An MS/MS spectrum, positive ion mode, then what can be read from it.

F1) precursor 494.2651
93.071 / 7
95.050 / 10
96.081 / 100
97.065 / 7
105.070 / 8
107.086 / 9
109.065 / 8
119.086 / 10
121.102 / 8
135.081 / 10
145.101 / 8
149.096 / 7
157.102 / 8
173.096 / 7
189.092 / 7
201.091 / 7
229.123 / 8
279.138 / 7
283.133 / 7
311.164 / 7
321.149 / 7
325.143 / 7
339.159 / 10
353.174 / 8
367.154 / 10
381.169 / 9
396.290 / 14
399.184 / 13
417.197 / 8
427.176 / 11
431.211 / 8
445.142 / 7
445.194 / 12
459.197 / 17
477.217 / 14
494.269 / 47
Losses from the precursor: H3PO4 to 396.290. By mass alone: 157.102 C12H13+, 145.101 C11H13+, 135.081 C9H11O+, 121.102 C9H13+, 119.086 C9H11+, 109.065 C7H9O+, 107.086 C8H11+, 105.070 C8H9+, 97.065 C6H9O+, 96.081 C6H10N+, 95.050 C6H7O+, 93.071 C7H9+. Candidate ion formulas, none certain: C28H36N3O5+ 0.14. RT = 7.8 min

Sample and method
Source given for the study: environmental samples
MS platform: Q Exactive
Preparation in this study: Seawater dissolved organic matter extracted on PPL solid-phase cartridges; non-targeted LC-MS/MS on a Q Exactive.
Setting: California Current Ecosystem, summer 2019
Extract: PPL solid-phase extraction
Material: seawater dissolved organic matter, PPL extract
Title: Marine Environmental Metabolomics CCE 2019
